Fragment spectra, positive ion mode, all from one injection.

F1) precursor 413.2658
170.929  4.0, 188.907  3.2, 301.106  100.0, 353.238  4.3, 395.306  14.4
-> Ion formula probably C24H38NaO4+. Another ion of the same compound would help confirm this. Much of the strong signal is not assigned to this ion. Observed at 1848 s.

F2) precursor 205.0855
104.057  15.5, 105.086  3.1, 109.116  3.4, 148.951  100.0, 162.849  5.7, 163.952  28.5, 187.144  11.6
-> Ion formula probably C12H13O3+. A better scan would help confirm this. Much of the strong signal is not assigned to this ion. Observed at 1841 s.

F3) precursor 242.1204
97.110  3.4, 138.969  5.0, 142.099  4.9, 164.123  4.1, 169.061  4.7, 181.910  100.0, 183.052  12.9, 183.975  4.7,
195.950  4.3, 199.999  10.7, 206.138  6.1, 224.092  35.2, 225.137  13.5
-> Ion formula probably C12H20NO2S+. A better scan would help confirm this. Much of the strong signal is not assigned to this ion. Observed at 1853 s.

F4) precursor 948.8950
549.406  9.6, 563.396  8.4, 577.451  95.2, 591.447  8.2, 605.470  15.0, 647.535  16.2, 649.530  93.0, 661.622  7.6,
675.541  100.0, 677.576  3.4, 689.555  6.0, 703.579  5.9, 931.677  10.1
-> Ion formula probably C60H118NO6+. Much of the strong signal is not assigned to this ion. Observed at 1819 s.

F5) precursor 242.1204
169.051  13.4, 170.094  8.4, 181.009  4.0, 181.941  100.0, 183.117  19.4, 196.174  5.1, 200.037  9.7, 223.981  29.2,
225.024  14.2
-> Ion formula probably C12H20NO2S+. A better scan would help confirm this. Much of the strong signal is not assigned to this ion. Observed at 1830 s.

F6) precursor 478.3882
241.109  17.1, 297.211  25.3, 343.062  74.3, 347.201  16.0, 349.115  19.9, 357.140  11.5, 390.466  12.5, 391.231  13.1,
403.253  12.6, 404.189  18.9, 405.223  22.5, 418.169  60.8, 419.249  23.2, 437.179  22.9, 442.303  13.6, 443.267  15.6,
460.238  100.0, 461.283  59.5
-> Ion formula probably C29H52NO4+. Much of the strong signal is not assigned to this ion. Observed at 1860 s.

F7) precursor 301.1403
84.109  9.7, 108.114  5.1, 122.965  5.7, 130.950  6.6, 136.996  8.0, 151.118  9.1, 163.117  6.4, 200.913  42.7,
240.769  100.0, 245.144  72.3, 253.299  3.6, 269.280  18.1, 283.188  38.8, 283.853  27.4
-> Ion formula probably C16H22NaO4+. A better scan would help confirm this. Much of the strong signal is not assigned to this ion. Observed at 1815 s.

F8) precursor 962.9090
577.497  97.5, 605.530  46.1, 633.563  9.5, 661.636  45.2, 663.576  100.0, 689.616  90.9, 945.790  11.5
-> Ion formula probably C61H120NO6+. A better scan would help confirm this. Much of the strong signal is not assigned to this ion. Observed at 1841 s.

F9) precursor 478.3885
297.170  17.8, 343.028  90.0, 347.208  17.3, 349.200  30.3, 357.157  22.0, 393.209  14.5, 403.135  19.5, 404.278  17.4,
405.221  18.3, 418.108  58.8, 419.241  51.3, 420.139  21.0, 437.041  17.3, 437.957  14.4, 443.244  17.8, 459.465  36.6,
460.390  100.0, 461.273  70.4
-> Ion formula probably C29H52NO4+. A better scan would help confirm this. Much of the strong signal is not assigned to this ion. Observed at 1832 s.

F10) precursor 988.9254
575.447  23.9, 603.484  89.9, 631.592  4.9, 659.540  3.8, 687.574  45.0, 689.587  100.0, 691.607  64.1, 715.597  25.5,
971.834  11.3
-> Ion formula probably C63H122NO6+. Much of the strong signal is not assigned to this ion. Observed at 1847 s.

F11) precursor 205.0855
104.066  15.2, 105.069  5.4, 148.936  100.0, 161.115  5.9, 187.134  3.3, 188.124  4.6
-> Ion formula probably C12H13O3+. A better scan would help confirm this. Much of the strong signal is not assigned to this ion. Observed at 1816 s.

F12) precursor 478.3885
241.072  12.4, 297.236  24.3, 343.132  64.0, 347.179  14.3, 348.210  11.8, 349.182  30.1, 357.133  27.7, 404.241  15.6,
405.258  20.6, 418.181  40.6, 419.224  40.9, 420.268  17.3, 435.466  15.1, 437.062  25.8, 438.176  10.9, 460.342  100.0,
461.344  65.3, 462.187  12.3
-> Ion formula probably C29H52NO4+. A better scan would help confirm this. Much of the strong signal is not assigned to this ion. Observed at 1821 s.

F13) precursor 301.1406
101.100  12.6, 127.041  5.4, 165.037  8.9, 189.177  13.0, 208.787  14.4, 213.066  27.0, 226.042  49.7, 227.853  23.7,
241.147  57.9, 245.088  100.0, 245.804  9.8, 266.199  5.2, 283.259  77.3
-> Ion formula probably C16H22NaO4+. A better scan would help confirm this. Observed at 1828 s.

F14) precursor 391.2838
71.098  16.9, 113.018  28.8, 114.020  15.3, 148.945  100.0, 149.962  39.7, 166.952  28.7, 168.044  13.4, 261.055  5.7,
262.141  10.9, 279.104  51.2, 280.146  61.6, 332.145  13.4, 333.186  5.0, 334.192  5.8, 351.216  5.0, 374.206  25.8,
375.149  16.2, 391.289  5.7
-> Ion formula probably C24H39O4+. A better scan would help confirm this. Much of the strong signal is not assigned to this ion. Observed at 1857 s.

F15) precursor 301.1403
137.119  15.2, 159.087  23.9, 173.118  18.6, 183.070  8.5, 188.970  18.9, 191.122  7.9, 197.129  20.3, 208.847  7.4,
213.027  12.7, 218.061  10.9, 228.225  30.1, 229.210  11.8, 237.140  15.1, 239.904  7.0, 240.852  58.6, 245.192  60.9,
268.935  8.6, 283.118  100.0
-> Ion formula probably C16H22NaO4+. A better scan would help confirm this. Observed at 1840 s.

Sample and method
Organism: Homo sapiens
Instrument: LTQ Velos ETD
Study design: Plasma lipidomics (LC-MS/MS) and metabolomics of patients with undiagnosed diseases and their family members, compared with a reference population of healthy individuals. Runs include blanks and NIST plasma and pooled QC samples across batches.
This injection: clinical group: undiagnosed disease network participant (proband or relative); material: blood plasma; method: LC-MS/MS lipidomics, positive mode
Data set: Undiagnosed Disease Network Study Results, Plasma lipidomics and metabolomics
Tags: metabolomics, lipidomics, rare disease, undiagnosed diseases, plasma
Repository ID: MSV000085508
